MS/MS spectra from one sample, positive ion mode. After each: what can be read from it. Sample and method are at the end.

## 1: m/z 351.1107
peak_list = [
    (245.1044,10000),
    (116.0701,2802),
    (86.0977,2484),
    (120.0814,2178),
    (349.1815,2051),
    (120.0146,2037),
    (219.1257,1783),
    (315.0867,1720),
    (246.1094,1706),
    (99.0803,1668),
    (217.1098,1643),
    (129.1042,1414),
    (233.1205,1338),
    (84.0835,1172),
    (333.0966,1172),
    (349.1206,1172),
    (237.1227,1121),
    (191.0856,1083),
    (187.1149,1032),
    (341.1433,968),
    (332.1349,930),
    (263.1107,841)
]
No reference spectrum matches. No confident formula. Low-mass fragments fit 120.0814 C8H10N+, 116.0701 C5H10NO2+. Possible markers: 120.0814 (phenylalanine immonium). RT 2.5 min.

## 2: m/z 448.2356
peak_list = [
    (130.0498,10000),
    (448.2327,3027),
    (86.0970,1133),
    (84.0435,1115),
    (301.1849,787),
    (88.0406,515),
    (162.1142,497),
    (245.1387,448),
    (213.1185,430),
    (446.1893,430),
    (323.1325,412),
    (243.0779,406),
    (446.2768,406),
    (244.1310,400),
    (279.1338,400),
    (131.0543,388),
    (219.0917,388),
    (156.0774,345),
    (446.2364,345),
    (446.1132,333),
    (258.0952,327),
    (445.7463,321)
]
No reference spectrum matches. No confident formula. Low-mass fragments fit 130.0498 C5H8NO3+, 86.0970 C5H12N+. RT 2.6 min.

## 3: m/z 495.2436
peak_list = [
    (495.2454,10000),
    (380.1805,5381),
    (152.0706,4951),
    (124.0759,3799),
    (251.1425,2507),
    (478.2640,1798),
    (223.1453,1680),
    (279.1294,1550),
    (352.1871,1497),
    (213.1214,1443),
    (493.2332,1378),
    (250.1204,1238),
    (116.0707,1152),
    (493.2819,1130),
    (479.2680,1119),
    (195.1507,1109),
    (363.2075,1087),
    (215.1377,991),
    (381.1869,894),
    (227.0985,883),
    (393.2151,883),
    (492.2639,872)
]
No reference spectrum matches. No confident formula. Low-mass fragments fit 124.0759 C7H10NO+, 116.0707 C5H10NO2+. RT 2.6 min.

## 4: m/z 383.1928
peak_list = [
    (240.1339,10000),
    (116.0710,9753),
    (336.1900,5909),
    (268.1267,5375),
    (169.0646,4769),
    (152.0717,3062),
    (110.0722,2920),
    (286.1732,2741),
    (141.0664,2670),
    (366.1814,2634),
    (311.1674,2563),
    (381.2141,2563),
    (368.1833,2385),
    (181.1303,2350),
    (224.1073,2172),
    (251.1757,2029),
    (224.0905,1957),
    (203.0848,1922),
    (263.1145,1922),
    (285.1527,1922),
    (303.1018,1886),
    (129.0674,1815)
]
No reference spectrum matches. No confident formula. Low-mass fragments fit 116.0710 C5H10NO2+. RT 2.4 min.

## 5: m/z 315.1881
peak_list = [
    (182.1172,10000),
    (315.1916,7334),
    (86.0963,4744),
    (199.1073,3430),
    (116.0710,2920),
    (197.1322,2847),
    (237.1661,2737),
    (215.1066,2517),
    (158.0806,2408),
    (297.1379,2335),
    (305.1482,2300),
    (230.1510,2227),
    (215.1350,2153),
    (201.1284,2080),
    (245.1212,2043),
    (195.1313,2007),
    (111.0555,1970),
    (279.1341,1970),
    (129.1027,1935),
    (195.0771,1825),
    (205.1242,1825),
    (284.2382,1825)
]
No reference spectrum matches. No confident formula. Low-mass fragments fit 129.1027 C6H13N2O+, 116.0710 C5H10NO2+, 111.0555 C5H7N2O+, 86.0963 C5H12N+. Possible markers: 86.0963 (leucine or isoleucine immonium). RT 2.4 min.

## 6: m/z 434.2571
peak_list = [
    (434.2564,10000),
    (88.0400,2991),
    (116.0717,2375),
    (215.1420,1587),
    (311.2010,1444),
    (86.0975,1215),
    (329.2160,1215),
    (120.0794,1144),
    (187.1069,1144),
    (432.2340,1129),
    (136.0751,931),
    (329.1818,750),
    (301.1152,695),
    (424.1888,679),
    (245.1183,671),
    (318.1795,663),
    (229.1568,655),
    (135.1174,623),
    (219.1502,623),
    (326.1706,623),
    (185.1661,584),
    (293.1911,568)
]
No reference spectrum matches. No confident formula. Low-mass fragments fit 135.1174 C10H15+, 88.0400 C3H6NO2+. RT 2.6 min.

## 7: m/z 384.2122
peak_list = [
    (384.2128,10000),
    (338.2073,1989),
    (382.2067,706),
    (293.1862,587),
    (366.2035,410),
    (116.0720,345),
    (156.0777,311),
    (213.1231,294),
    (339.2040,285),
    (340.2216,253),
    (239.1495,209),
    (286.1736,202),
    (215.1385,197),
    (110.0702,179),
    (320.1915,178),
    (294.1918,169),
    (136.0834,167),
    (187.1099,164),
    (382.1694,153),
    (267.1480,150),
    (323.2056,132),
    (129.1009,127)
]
Best ion formula, uncertain: C18H30N3O6+. (p = 0.59). RT 2.3 min.
Assigned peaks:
- m/z 384.2128 C18H30N3O6+ precursor
- m/z 366.2035 C18H28N3O5+ loss of H2O
- m/z 340.2216 C17H30N3O4+ loss of CO2
- m/z 338.2073 C17H28N3O4+ loss of CH2O2
- m/z 293.1862 C16H25N2O3+ loss of C2H5NO3
- m/z 267.1480 C17H19N2O+ loss of CH11NO5
- m/z 239.1495 C10H23O6+ loss of C8H7N3
- m/z 215.1385 C10H19N2O3+ loss of C8H11NO3
- m/z 213.1231 C10H17N2O3+ loss of C8H13NO3
- m/z 156.0777 C6H10N3O2+

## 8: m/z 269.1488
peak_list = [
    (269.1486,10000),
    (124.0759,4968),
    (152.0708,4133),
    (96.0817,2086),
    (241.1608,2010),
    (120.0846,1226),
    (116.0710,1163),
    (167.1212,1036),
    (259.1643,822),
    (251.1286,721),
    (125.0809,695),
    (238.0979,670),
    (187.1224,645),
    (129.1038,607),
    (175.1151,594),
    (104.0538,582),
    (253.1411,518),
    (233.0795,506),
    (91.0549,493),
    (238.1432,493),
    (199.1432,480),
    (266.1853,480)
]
Best ion formula, uncertain: C13H21N2O4+. (p = 0.57). RT 2.4 min.
Assigned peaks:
- m/z 269.1486 C13H21N2O4+ precursor
- m/z 199.1432 C10H19N2O2+ loss of C3H2O2
- m/z 187.1224 C12H15N2+ loss of CH6O4
- m/z 152.0708 C8H10NO2+ loss of C5H11NO2
- m/z 124.0759 C7H10NO+ loss of C6H11NO3
- m/z 116.0710 C5H10NO2+ loss of C8H11NO2
- m/z 96.0817 C6H10N+ loss of C7H11NO4
- m/z 91.0549 C7H7+ loss of C6H14N2O4

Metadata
Sample origin: Mus musculus
Mass spectrometer: maXis
Preparation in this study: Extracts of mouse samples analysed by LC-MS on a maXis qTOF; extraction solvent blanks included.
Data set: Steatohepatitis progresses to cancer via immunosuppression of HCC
